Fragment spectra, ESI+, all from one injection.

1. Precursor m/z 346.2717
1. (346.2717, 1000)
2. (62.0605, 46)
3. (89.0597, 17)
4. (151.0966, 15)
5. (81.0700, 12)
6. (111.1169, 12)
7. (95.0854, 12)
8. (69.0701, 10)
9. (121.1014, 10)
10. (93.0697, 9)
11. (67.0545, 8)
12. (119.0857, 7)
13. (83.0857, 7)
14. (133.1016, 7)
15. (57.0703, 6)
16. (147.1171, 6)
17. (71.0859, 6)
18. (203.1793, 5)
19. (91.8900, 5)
A weak lead: NAE 18:2, C20H37NO2, [M+Na]+. This ion alone may not settle the call. (p = 0.64). It comes off at 5.9 min.
Annotated peaks: 57.0703 C4H9+ | 62.0605 C2H8NO+ | 67.0545 C5H7+ | 69.0701 C5H9+ | 71.0859 C5H11+ | 81.0700 C6H9+ | 83.0857 C6H11+ | 93.0697 C7H9+ | 95.0854 C7H11+ | 111.1169 C8H15+ | 119.0857 C9H11+ | 121.1014 C9H13+ | 133.1016 C10H13+ | 147.1171 C11H15+ | 203.1793 C15H23+ | 346.2717 C20H37NNaO2+ precursor

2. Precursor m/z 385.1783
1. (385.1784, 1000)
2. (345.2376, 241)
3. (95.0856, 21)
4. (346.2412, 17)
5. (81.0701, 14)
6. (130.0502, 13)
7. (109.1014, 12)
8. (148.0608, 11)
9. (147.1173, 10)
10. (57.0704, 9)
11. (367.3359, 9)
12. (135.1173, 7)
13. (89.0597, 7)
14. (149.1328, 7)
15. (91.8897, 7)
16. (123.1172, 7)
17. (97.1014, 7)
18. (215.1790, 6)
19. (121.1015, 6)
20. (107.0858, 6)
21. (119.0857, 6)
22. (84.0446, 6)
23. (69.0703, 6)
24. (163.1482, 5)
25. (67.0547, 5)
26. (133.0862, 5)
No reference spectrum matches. No formula scored well. Fragments with one fitting formula: 130.0502 C5H8NO3+, 95.0856 C7H11+, 81.0701 C6H9+. It comes off at 6.0 min.

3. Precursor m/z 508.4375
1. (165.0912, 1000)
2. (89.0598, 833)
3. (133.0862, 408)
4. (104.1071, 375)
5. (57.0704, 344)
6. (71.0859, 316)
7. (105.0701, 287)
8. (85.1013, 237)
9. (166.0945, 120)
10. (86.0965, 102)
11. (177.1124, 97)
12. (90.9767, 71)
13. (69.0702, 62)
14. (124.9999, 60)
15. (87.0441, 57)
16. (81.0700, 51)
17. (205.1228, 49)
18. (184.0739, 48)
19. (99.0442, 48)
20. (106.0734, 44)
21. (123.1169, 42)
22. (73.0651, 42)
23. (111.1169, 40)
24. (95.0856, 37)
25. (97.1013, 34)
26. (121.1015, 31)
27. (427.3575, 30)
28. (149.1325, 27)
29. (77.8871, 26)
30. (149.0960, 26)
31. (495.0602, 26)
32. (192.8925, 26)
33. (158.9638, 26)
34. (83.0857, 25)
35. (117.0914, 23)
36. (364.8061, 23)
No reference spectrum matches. No formula scored well. Fragments with one fitting formula: 133.0862 C6H13O3+, 105.0701 C8H9+, 104.1071 C5H14NO+, 89.0598 C4H9O2+, 87.0441 C4H7O2+, 86.0965 C5H12N+, 85.1013 C6H13+, 81.0700 C6H9+, 71.0859 C5H11+, 69.0702 C5H9+, 57.0704 C4H9+. Possible markers: 133.0862 (polyethylene glycol unit), 104.1071 (choline), 89.0598 (polyethylene glycol unit). It comes off at 6.1 min.

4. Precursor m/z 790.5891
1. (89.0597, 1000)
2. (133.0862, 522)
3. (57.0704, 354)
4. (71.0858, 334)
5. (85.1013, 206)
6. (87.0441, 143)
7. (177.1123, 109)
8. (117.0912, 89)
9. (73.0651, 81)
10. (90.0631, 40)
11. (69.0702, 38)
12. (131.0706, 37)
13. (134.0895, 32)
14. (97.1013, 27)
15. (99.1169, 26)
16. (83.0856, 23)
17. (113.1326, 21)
C39H84NO14+; most likely C39H80O14 as [M+NH4]+. No structure assigned. Class: Organooxygen compounds. (p = 0.90). It comes off at 5.9 min.
Candidates for C39H80O14 [M+NH4]+, with the chance of each: CCCCCCCCCCCCCOCCOCCOCCOCCOCCOCCOCCOCCOCCOCCOCCOCCOCCO, p=0.26 | CC(C)CCCCCCCCCCOCCOCCOCCOCCOCCOCCOCCOCCOCCOCCOCCOCCOCCO, p=0.05 | none of these, p=0.69
Annotated peaks: 57.0704 C4H9+ | 71.0858 C5H11+ | 73.0651 C4H9O+ | 85.1013 C6H13+ | 87.0441 C4H7O2+ | 89.0597 C4H9O2+ | 117.0912 C6H13O2+ | 133.0862 C6H13O3+ | 177.1123 C8H17O4+

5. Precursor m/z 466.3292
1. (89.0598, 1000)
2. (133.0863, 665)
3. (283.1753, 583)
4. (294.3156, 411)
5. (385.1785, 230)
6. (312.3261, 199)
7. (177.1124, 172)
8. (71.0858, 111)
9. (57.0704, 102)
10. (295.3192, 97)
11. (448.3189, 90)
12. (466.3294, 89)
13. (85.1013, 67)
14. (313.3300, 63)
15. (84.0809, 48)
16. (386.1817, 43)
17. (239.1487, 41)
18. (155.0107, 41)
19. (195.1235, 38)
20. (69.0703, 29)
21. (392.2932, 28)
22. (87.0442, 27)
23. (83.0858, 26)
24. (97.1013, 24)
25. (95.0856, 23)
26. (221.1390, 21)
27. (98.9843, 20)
A weak lead: LPE O-18:1, C23H48NO6P, [M+H]+. (p = 0.62). It comes off at 5.9 min.
Annotated peaks: 57.0704 C4H9+ | 71.0858 C5H11+ | 84.0809 C5H10N+ | 85.1013 C6H13+ | 155.0107 C3H8O5P+ | 294.3156 C20H40N+ | 312.3261 C20H42NO+ | 448.3189 C23H47NO5P+ (H2O lost) | 466.3294 C23H49NO6P+ precursor

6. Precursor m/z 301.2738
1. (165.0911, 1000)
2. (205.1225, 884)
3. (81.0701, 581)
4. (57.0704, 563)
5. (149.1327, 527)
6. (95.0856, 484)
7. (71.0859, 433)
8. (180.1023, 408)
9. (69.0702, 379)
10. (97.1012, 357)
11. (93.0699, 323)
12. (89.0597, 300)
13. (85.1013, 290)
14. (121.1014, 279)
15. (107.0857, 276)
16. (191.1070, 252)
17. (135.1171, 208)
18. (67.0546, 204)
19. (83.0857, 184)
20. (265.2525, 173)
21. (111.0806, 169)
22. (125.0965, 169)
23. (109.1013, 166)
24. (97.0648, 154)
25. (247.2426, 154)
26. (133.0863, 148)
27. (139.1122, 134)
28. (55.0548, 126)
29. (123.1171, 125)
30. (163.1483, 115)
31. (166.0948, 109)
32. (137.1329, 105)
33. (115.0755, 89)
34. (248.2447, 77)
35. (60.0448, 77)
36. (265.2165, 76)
C18H37O3+; most likely C18H36O3 as [M+H]+. No structure assigned. (p = 0.97). It comes off at 6.0 min.
Annotated peaks: 55.0548 C4H7+ | 57.0704 C4H9+ | 67.0546 C5H7+ | 69.0702 C5H9+ | 71.0859 C5H11+ | 81.0701 C6H9+ | 83.0857 C6H11+ | 85.1013 C6H13+ | 93.0699 C7H9+ | 95.0856 C7H11+ | 97.0648 C6H9O+ | 97.1012 C7H13+ | 107.0857 C8H11+ | 109.1013 C8H13+ | 111.0806 C7H11O+ | 115.0755 C6H11O2+ | 121.1014 C9H13+ | 123.1171 C9H15+ | 125.0965 C8H13O+ | 135.1171 C10H15+ | 137.1329 C10H17+ | 139.1122 C9H15O+ | 149.1327 C11H17+ | 163.1483 C12H19+ | 247.2426 C18H31+ (3 H2O lost) | 265.2525 C18H33O+ (2 H2O lost)

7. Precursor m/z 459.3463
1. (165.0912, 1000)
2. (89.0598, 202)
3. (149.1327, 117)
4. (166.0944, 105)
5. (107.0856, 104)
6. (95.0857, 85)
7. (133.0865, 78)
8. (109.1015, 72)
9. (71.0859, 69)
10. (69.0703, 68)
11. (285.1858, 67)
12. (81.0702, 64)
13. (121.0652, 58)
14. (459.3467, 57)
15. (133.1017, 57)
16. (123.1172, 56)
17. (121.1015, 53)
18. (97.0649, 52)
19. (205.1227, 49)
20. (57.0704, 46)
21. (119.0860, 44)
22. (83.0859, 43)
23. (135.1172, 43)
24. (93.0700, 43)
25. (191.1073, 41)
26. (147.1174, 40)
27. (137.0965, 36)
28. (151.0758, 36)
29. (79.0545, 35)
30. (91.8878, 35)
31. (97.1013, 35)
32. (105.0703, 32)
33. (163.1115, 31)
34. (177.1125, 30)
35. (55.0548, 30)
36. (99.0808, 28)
C29H47O4+; most likely C29H46O4 as [M+H]+. No structure assigned. A better scan would help confirm this. (p = 0.79). It comes off at 5.9 min.
Annotated peaks: 57.0704 C4H9+ | 69.0703 C5H9+ | 71.0859 C5H11+ | 81.0702 C6H9+ | 83.0859 C6H11+ | 93.0700 C7H9+ | 95.0857 C7H11+ | 97.0649 C6H9O+ | 107.0856 C8H11+ | 109.1015 C8H13+ | 119.0860 C9H11+ | 121.0652 C8H9O+ | 121.1015 C9H13+ | 123.1172 C9H15+ | 133.1017 C10H13+ | 135.1172 C10H15+ | 147.1174 C11H15+ | 149.1327 C11H17+ | 165.0912 C10H13O2+ | 191.1073 C12H15O2+ | 205.1227 C13H17O2+ | 285.1858 C19H25O2+ | 459.3467 C29H47O4+ precursor

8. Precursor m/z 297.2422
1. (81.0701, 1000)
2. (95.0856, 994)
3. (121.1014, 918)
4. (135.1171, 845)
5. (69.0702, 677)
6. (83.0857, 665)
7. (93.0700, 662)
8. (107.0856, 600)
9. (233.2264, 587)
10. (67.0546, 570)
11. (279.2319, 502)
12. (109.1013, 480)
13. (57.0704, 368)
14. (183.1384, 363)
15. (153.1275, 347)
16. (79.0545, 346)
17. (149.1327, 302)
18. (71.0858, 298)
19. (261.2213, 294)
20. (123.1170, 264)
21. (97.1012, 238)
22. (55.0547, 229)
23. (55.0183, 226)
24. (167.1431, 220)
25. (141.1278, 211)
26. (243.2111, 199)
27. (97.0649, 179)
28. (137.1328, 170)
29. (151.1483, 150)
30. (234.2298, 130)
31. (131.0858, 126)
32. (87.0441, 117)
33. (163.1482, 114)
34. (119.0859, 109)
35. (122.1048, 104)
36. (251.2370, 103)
The ion is C18H33O3+. (p = 1.00). It comes off at 5.9 min.
Annotated peaks: 55.0183 C3H3O+ | 55.0547 C4H7+ | 57.0704 C4H9+ | 67.0546 C5H7+ | 69.0702 C5H9+ | 71.0858 C5H11+ | 79.0545 C6H7+ | 81.0701 C6H9+ | 83.0857 C6H11+ | 87.0441 C4H7O2+ | 93.0700 C7H9+ | 95.0856 C7H11+ | 97.0649 C6H9O+ | 97.1012 C7H13+ | 107.0856 C8H11+ | 109.1013 C8H13+ | 119.0859 C9H11+ | 121.1014 C9H13+ | 123.1170 C9H15+ | 131.0858 C10H11+ | 135.1171 C10H15+ | 137.1328 C10H17+ | 141.1278 C9H17O+ | 149.1327 C11H17+ | 151.1483 C11H19+ | 153.1275 C10H17O+ | 163.1482 C12H19+ | 167.1431 C11H19O+ | 183.1384 C11H19O2+ | 233.2264 C17H29+ (CH2O2 + H2O lost) | 243.2111 C18H27+ (3 H2O lost) | 251.2370 C17H31O+ (CH2O2 lost) | 261.2213 C18H29O+ (2 H2O lost) | 279.2319 C18H31O2+ (H2O lost)

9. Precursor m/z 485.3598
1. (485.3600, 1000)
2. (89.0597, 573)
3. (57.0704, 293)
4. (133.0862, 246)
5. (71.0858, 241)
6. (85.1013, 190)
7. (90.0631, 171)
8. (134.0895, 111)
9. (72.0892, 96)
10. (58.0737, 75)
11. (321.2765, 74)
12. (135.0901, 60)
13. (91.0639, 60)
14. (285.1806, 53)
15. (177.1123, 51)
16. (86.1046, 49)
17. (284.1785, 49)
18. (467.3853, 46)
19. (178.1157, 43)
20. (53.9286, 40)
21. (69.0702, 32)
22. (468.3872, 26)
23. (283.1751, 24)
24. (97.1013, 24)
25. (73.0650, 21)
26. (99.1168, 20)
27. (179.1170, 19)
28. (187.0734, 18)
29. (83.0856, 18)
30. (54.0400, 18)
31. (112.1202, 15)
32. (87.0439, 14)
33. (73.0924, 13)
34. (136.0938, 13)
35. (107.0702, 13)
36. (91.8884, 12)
C29H50NaO4+; most likely C29H50O4 as [M+Na]+. No structure assigned. This ion alone may not settle the call. (p = 0.88). It comes off at 6.0 min.
Annotated peaks: 57.0704 C4H9+ | 69.0702 C5H9+ | 71.0858 C5H11+ | 85.1013 C6H13+ | 97.1013 C7H13+ | 321.2765 C19H38NaO2+ | 485.3600 C29H50NaO4+ precursor

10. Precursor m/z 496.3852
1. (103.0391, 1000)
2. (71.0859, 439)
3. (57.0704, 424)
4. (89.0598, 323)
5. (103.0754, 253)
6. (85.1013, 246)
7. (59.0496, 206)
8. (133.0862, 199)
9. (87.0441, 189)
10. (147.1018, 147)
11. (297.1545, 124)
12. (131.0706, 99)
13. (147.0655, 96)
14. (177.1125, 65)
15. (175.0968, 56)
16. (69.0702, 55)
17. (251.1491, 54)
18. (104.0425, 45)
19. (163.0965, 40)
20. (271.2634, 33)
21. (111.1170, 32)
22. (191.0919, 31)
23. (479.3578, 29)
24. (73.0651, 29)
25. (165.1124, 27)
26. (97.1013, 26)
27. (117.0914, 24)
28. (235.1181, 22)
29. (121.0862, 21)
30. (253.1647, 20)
[M+NH4]+ of C25H50O8; a weak lead is CCCCCCCCCCCCCOCCOCCOCCOCCOCCOCC(=O)O or something close to it. Class: Carboxylic acids and derivatives. (p = 0.60). It comes off at 6.0 min.
Candidates for C25H50O8 [M+NH4]+, with the chance of each: CCCCCCCCCCCCCOCCOCCOCCOCCOCCOCC(=O)O, p=0.60 | none of these, p=0.40
Annotated peaks: 57.0704 C4H9+ | 59.0496 C3H7O+ | 69.0702 C5H9+ | 71.0859 C5H11+ | 85.1013 C6H13+ | 87.0441 C4H7O2+ | 89.0598 C4H9O2+ | 103.0391 C4H7O3+ | 103.0754 C5H11O2+ | 131.0706 C6H11O3+ | 133.0862 C6H13O3+ | 147.0655 C6H11O4+ | 147.1018 C7H15O3+ | 175.0968 C8H15O4+ | 177.1125 C8H17O4+ | 251.1491 C11H23O6+ | 297.1545 C12H25O8+

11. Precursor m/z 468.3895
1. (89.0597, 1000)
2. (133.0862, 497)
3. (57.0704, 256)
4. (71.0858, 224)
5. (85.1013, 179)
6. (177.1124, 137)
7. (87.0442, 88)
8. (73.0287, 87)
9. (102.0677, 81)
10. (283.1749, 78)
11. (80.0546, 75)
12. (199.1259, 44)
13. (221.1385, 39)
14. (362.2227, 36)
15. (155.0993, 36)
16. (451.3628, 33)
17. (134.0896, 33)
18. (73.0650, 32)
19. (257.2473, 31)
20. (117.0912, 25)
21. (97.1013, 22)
[M+NH4]+ of C24H50O7; a weak lead is Hexaethylene glycol monododecyl ether, CCCCCCCCCCCCOCCOCCOCCOCCOCCOCCO or something close to it. Class: Organooxygen compounds. (p = 0.55). It comes off at 6.1 min.
Candidates for C24H50O7 [M+NH4]+, with the chance of each: Hexaethylene glycol monododecyl ether, CCCCCCCCCCCCOCCOCCOCCOCCOCCOCCO, p=0.55 | none of these, p=0.45
Annotated peaks: 57.0704 C4H9+ | 71.0858 C5H11+ | 73.0287 C3H5O2+ | 85.1013 C6H13+ | 87.0442 C4H7O2+ | 283.1749 C12H27O7+

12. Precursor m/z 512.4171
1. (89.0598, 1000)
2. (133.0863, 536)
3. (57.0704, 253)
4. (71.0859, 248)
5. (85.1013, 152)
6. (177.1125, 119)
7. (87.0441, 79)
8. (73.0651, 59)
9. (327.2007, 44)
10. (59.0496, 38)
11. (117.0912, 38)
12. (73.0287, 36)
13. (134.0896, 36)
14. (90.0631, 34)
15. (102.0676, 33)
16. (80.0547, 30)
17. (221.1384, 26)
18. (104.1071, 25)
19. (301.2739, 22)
[M+NH4]+ of C26H54O8; a weak lead is Dodecylheptaglycol, CCCCCCCCCCCCOCCOCCOCCOCCOCCOCCOCCO or something close to it. Class: Organooxygen compounds. (p = 0.54). It comes off at 6.0 min.
Candidates for C26H54O8 [M+NH4]+, with the chance of each: Dodecylheptaglycol, CCCCCCCCCCCCOCCOCCOCCOCCOCCOCCOCCO, p=0.54 | none of these, p=0.46
Annotated peaks: 57.0704 C4H9+ | 71.0859 C5H11+ | 73.0651 C4H9O+ | 85.1013 C6H13+ | 87.0441 C4H7O2+ | 89.0598 C4H9O2+ | 133.0863 C6H13O3+ | 177.1125 C8H17O4+

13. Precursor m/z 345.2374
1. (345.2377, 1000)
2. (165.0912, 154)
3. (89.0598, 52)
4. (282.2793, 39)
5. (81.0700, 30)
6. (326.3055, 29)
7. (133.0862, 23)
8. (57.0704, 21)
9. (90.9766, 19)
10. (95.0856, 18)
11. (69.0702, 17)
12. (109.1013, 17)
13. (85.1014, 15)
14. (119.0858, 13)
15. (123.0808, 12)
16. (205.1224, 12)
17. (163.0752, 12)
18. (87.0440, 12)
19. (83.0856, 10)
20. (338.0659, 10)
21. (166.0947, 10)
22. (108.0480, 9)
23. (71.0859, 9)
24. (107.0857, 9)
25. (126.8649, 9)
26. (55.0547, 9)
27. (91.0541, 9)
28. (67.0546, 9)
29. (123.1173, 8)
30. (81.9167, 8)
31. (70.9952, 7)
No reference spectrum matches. No formula scored well. Fragments with one fitting formula: 133.0862 C6H13O3+, 123.1173 C9H15+, 123.0808 C8H11O+, 119.0858 C9H11+, 109.1013 C8H13+, 107.0857 C8H11+, 95.0856 C7H11+, 91.0541 C7H7+, 89.0598 C4H9O2+, 87.0440 C4H7O2+, 85.1014 C6H13+, 83.0856 C6H11+, 81.0700 C6H9+, 71.0859 C5H11+, 69.0702 C5H9+, 67.0546 C5H7+, 57.0704 C4H9+, 55.0547 C4H7+. Possible markers: 89.0598 (polyethylene glycol unit). It comes off at 6.0 min.

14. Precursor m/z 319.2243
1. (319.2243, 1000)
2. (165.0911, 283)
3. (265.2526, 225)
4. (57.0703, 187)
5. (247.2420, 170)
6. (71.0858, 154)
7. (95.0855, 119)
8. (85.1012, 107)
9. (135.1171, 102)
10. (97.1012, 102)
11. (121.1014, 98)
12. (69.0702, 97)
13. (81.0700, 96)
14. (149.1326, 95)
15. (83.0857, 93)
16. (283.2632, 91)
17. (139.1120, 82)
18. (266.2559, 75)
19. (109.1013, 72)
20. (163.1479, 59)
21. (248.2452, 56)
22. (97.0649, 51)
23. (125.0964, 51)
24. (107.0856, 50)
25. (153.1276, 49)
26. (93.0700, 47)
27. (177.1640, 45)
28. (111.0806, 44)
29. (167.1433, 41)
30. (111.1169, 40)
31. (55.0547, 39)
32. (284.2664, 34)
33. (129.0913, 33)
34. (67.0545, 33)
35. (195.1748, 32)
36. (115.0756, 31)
Ion formula probably C18H32NaO3+. (p = 0.50). It comes off at 6.0 min.
Annotated peaks: 55.0547 C4H7+ | 57.0703 C4H9+ | 67.0545 C5H7+ | 69.0702 C5H9+ | 71.0858 C5H11+ | 81.0700 C6H9+ | 83.0857 C6H11+ | 85.1012 C6H13+ | 93.0700 C7H9+ | 95.0855 C7H11+ | 97.0649 C6H9O+ | 97.1012 C7H13+ | 107.0856 C8H11+ | 109.1013 C8H13+ | 111.0806 C7H11O+ | 111.1169 C8H15+ | 115.0756 C6H11O2+ | 121.1014 C9H13+ | 125.0964 C8H13O+ | 129.0913 C7H13O2+ | 135.1171 C10H15+ | 139.1120 C9H15O+ | 149.1326 C11H17+ | 153.1276 C10H17O+ | 163.1479 C12H19+ | 165.0911 C10H13O2+ | 167.1433 C11H19O+ | 177.1640 C13H21+ | 195.1748 C13H23O+ | 319.2243 C18H32NaO3+ precursor

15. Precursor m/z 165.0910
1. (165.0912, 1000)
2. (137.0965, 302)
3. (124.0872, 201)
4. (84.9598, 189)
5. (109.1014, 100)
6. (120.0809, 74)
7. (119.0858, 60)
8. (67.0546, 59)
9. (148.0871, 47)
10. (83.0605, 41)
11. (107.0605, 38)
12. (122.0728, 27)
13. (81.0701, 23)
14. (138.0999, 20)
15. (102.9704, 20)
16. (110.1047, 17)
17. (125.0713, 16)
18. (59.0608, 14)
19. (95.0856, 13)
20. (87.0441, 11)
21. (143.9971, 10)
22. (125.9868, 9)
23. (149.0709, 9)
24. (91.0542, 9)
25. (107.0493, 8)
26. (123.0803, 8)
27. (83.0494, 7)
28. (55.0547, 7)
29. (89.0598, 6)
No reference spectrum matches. No formula scored well. Mass differences fit CO to 137.0965, CH2O2 to 119.0858. Fragments with one fitting formula: 148.0871 C8H10N3+, 137.0965 C9H13O+, 125.0713 C6H9N2O+, 124.0872 C6H10N3+, 120.0809 C8H10N+, 119.0858 C9H11+, 109.1014 C8H13+, 107.0605 C6H7N2+, 81.0701 C6H9+, 67.0546 C5H7+. Possible markers: 120.0809 (phenylalanine immonium). It comes off at 6.1 min.

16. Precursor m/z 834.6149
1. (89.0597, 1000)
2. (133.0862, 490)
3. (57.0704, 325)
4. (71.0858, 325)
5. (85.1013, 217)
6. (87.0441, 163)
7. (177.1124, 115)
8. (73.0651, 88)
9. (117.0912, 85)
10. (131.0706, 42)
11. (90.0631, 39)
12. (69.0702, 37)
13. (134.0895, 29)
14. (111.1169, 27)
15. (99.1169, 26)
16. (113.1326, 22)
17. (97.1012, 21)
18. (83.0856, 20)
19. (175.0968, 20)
C41H88NO15+; most likely C41H84O15 as [M+NH4]+. No structure assigned. Class: Organooxygen compounds. (p = 0.83). It comes off at 5.9 min.
Candidates for C41H84O15 [M+NH4]+, with the chance of each: CCCCCCCCCCCCCOCCOCCOCCOCCOCCOCCOCCOCCOCCOCCOCCOCCOCCOCCO, p=0.28 | CC(C)CCCCCCCCCCOCCOCCOCCOCCOCCOCCOCCOCCOCCOCCOCCOCCOCCOCCO, p=0.06 | none of these, p=0.66
Annotated peaks: 57.0704 C4H9+ | 71.0858 C5H11+ | 73.0651 C4H9O+ | 85.1013 C6H13+ | 87.0441 C4H7O2+ | 89.0597 C4H9O2+ | 117.0912 C6H13O2+ | 131.0706 C6H11O3+ | 133.0862 C6H13O3+ | 177.1124 C8H17O4+

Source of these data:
Organism or sample type: Homo sapiens
MS platform: Q Exactive
Study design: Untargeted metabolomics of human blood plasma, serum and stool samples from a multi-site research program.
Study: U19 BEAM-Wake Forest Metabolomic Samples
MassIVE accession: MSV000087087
